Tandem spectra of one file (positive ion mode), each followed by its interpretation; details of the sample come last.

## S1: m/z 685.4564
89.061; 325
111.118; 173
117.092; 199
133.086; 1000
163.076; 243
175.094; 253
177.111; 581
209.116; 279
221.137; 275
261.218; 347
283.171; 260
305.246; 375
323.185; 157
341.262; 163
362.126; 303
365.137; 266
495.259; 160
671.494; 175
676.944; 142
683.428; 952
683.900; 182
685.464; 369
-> Fragments with one fitting formula: 133.086 C6H13O3+. Commonly read as 133.086 (polyethylene glycol unit), though other structures fit. No confident formula. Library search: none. Observed at 429 s.

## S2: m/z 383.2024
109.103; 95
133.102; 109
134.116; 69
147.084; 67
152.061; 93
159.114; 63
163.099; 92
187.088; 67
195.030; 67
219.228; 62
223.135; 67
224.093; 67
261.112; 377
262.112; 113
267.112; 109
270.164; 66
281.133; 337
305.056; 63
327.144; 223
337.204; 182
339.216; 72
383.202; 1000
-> Best ion formula, uncertain: C18H32NaO7+. The call may need more than this one scan. Observed at 437 s.

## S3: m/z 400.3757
95.085; 62 = C7H11+
96.090; 39
122.059; 40
123.117; 56 = C9H15+
131.085; 87 = C10H11+
134.100; 40
145.099; 53
153.089; 47
169.048; 40
175.111; 253
211.142; 36
245.227; 45
262.074; 47
282.275; 47
285.180; 70
300.284; 36
311.293; 1000 = C20H39O2+ (C4H11NO lost)
311.342; 37
312.295; 105
321.197; 44
380.299; 49
398.288; 35
-> Best ion formula, uncertain: C24H50NO3+. This scan alone may not settle the call. Observed at 488 s.

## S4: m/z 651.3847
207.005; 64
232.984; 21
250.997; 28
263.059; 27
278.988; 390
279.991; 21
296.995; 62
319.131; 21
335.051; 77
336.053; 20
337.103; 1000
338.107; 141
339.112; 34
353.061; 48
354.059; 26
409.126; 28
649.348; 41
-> Candidate ion formulas, none certain: C32H60O11P+ (91% of fragment height). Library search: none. Observed at 550 s.

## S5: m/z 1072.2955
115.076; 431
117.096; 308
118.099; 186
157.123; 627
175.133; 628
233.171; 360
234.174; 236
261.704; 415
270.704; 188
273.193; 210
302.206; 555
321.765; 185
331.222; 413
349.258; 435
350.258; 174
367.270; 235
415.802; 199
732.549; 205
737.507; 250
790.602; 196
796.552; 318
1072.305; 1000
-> Fragments with one fitting formula: 157.123 C9H17O2+, 115.076 C6H11O2+. No confident formula. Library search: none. Observed at 613 s.

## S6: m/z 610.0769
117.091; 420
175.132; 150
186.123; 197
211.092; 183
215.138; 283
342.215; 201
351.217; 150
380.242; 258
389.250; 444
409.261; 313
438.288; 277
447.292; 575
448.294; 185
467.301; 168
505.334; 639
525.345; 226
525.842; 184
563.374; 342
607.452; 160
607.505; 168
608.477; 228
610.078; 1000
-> Fragments with one fitting formula: 117.091 C6H13O2+. No confident formula. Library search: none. Observed at 654 s.

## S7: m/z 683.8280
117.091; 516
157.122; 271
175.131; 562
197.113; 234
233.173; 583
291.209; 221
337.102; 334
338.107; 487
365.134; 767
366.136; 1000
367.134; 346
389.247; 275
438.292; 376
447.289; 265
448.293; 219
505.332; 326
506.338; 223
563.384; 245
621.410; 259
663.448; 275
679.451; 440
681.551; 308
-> Fragments with one fitting formula: 157.122 C9H17O2+, 117.091 C6H13O2+. No confident formula. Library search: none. Observed at 751 s.

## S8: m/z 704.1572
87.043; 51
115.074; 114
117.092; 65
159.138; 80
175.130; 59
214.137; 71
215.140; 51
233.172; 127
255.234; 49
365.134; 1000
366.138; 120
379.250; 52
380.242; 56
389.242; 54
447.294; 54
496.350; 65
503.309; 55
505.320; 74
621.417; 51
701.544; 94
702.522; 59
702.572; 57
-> Fragments with one fitting formula: 159.138 C9H19O2+, 87.043 C4H7O2+. No confident formula. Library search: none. Observed at 781 s.

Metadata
Source: Homo sapiens
Instrument: maXis
Study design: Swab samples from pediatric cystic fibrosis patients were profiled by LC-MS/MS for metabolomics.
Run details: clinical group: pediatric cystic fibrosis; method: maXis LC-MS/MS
Title: Pediatric CF samples
